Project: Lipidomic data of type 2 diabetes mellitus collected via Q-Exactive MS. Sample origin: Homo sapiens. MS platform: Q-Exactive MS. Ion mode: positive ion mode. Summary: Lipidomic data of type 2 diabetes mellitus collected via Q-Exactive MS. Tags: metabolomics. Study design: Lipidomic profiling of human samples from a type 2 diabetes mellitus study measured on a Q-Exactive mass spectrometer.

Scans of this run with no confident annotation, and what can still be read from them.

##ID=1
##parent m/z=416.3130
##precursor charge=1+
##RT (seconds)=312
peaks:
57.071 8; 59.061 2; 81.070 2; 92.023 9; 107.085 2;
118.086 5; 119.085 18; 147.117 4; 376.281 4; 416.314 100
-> A weak lead: FA 18:2 amide of leucine, C24H43NO3, [M+Na]+. Another ion of the same compound would help confirm this.

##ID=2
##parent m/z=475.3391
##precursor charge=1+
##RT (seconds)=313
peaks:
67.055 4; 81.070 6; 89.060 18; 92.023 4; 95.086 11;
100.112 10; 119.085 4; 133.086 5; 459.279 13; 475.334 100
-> Fragments with one fitting formula: 119.085 C9H11+, 100.112 C6H14N+, 95.086 C7H11+, 89.060 C4H9O2+, 81.070 C6H9+, 67.055 C5H7+. Often a marker: 89.060 (polyethylene glycol unit); isomers are possible.

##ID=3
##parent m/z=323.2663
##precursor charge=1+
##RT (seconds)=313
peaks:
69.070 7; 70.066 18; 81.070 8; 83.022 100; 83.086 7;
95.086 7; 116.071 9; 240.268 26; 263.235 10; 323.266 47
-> Fragments with one fitting formula: 116.071 C5H10NO2+, 83.086 C6H11+, 81.070 C6H9+, 70.066 C4H8N+, 69.070 C5H9+. Often a marker: 70.066 (proline immonium); isomers are possible.
